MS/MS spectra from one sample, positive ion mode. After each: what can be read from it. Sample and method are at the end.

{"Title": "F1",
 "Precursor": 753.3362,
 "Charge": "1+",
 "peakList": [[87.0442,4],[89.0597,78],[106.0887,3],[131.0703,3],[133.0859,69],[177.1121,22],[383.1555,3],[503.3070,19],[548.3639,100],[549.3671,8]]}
Small ions: 89.0597 C4H9O2+. It comes off at 151 s.

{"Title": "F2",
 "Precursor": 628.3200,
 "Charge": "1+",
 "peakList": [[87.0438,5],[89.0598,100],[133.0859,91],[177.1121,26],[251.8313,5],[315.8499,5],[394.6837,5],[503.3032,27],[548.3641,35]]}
Precursor loses SO3 to 548.3641. Small ions: 89.0598 C4H9O2+, 87.0438 C4H7O2+. It comes off at 151 s.

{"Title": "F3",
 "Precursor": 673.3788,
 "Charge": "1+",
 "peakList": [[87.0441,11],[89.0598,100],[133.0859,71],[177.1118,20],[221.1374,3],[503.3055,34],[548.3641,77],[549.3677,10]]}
Best ion formula, uncertain: C34H57O13+. It comes off at 152 s.
Annotated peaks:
  87.0441: C4H7O2+
  89.0598: C4H9O2+
  177.1118: C8H17O4+
  503.3055: C22H47O12+ loss of C12H10O

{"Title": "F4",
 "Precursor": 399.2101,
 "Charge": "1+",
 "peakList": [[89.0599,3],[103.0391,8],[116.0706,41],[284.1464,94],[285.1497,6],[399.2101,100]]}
Best ion formula, uncertain: C23H31N2O2S+. It comes off at 153 s.
Annotated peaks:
  116.0706: C5H10NO2+
  284.1464: C18H22NS+ loss of C5H9NO2
  399.2101: C23H31N2O2S+ precursor

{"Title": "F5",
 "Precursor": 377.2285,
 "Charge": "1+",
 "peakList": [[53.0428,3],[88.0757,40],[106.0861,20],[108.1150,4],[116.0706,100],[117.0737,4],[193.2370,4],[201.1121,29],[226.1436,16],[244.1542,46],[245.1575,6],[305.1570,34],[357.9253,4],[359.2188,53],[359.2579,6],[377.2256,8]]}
Tentative formulas, best first: C17H33N2O7+, score 0.85. The first would be C17H32N2O7 as [M+H]+. Assuming C17H33N2O7+: assigned ions: 359.2188 C17H31N2O6+, 244.1542 C12H22NO4+, 226.1436 C12H20NO3+, 201.1121 C10H17O4+, 116.0706 C5H10NO2+, 106.0861 C4H12NO2+, 88.0757 C4H10NO+. Precursor loses H2O to 359.2188. It comes off at 153 s.

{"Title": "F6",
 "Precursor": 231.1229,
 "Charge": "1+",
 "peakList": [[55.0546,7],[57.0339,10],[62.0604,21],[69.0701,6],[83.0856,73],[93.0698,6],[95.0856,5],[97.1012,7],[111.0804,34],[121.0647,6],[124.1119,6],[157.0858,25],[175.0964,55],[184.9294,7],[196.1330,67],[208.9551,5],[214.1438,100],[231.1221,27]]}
Best ion formula, uncertain: C11H19O5+. This spectrum alone may not be enough to confirm it. It comes off at 154 s.
Candidates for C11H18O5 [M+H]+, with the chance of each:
  8-(oxiran-2-ylmethoxy)-8-oxooctanoic acid, O=C(O)CCCCCCC(=O)OCC1CO1 21%
  none of these 79%
Annotated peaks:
  55.0546: C4H7+ loss of C7H12O5
  57.0339: C3H5O+ loss of C8H14O4
  69.0701: C5H9+ loss of C6H10O5
  83.0856: C6H11+ loss of C5H8O5
  93.0698: C7H9+ loss of C4H10O5
  95.0856: C7H11+ loss of C4H8O5
  97.1012: C7H13+ loss of C4H6O5
  111.0804: C7H11O+ loss of C4H8O4
  121.0647: C8H9O+ loss of C3H10O4
  157.0858: C8H13O3+ loss of C3H6O2
  175.0964: C8H15O4+ loss of C3H4O
  231.1221: C11H19O5+ precursor

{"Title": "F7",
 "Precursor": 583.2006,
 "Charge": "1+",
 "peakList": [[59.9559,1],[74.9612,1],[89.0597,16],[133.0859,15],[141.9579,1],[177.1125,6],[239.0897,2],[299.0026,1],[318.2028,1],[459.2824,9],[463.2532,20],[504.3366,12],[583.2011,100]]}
Small ions: 89.0597 C4H9O2+. It comes off at 154 s.

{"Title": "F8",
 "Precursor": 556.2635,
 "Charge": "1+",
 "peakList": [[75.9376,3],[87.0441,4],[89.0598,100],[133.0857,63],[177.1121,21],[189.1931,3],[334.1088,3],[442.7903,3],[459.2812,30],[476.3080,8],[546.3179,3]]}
[M+NH4]+ of C20H42O14S; best candidate, uncertain: O=S(=O)(O)OCCOCCOCCOCCOCCOCCOCCOCCOCCOCCO. Likely class: Organic sulfuric acids and derivatives. It comes off at 154 s.
Candidates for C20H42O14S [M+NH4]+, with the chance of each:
  O=S(=O)(O)OCCOCCOCCOCCOCCOCCOCCOCCOCCOCCO 64%
  none of these 36%
Annotated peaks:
  87.0441: C4H7O2+
  89.0598: C4H9O2+
  177.1121: C8H17O4+
  459.2812: C20H43O11+ loss of H3NO3S

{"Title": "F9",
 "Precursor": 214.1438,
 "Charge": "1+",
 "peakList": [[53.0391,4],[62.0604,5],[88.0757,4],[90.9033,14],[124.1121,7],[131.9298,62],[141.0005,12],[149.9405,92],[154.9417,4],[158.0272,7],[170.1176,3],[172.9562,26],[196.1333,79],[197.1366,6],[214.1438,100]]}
Best ion formula, uncertain: C11H20NO3+. Much of the strong signal is not assigned to this ion. It comes off at 156 s.

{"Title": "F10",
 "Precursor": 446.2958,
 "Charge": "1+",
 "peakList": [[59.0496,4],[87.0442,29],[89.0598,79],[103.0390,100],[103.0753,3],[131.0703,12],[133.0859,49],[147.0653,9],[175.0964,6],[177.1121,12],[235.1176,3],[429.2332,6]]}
Likely formula C19H40O10 ([M+NH4]+, ion C19H44NO10+). Likely class: Organooxygen compounds. It comes off at 158 s.
Candidates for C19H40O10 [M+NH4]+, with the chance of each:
  nonaethylene glycol monomethyl ether, COCCOCCOCCOCCOCCOCCOCCOCCOCCO 46%
  none of these 54%
Annotated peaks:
  87.0442: C4H7O2+
  89.0598: C4H9O2+
  103.0390: C4H7O3+
  131.0703: C6H11O3+
  147.0653: C6H11O4+
  175.0964: C8H15O4+
  177.1121: C8H17O4+

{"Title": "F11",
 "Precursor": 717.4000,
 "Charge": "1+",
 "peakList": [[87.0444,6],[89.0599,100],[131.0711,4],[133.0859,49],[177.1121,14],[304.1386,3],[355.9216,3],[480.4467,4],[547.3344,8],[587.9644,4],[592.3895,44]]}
Small ions: 89.0599 C4H9O2+, 87.0444 C4H7O2+. It comes off at 159 s.

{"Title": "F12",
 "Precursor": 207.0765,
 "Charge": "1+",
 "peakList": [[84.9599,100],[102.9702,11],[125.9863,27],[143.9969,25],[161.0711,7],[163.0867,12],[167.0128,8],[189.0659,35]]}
Reads as calcium adduct ion (CaC4H15N4O3+). It comes off at 159 s.

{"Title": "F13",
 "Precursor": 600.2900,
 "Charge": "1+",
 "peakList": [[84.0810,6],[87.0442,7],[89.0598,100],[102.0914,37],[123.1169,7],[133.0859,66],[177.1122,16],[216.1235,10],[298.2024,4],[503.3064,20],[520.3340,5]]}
Best ion formula, uncertain: C22H50NO15S+. It comes off at 160 s.
Annotated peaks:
  87.0442: C4H7O2+
  89.0598: C4H9O2+
  123.1169: C9H15+
  177.1122: C8H17O4+
  216.1235: C10H18NO4+
  503.3064: C22H47O12+ loss of H3NO3S

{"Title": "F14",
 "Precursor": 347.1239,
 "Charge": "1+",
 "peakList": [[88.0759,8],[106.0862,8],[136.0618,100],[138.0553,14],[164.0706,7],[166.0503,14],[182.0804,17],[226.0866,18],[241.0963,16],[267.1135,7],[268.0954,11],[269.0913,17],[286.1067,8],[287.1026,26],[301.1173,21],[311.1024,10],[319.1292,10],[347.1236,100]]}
Best ion formula, uncertain: C17H19N2O6+. It comes off at 161 s.
Candidates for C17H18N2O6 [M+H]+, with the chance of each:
  O=Cc1cc(CCC(=O)O)c(Cc2[nH]c(C=O)cc2CCC(=O)O)[nH]1 14%
  none of these 86%
Annotated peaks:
  88.0759: C4H10NO+
  106.0862: C4H12NO2+
  138.0553: C7H8NO2+
  164.0706: C9H10NO2+ loss of C8H9NO4
  166.0503: C8H8NO3+ loss of C9H11NO3
  182.0804: C9H12NO3+ loss of C8H7NO3
  226.0866: C14H12NO2+ loss of C3H7NO4
  241.0963: C14H13N2O2+ loss of C3H6O4
  267.1135: C16H15N2O2+ loss of CH4O4
  269.0913: C15H13N2O3+ loss of C2H6O3
  286.1067: C16H16NO4+ loss of CH3NO2
  287.1026: C15H15N2O4+ loss of C2H4O2
  301.1173: C16H17N2O4+ loss of CH2O2
  311.1024: C17H15N2O4+ loss of 2 H2O
  319.1292: C16H19N2O5+ loss of CO
  347.1236: C17H19N2O6+ precursor

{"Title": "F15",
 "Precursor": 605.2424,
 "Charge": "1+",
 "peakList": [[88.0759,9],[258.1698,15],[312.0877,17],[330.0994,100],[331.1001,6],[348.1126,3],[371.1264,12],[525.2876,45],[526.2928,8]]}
Best ion formula, uncertain: C22H46NaO15S+. Another ion of the same compound would help confirm this. It comes off at 162 s.

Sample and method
Source: Mus musculus
Instrument: Q Exactive
Study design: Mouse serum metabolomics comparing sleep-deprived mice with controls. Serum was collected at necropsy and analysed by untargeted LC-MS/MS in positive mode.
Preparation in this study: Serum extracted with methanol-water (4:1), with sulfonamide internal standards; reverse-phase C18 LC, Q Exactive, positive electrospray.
Extract: methanol-water (4:1)
Material: serum
Treatment: control (no sleep deprivation)
Strain: C57BL/6N
Health: healthy
Method: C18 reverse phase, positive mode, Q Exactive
Title: ONR Primary - plasma
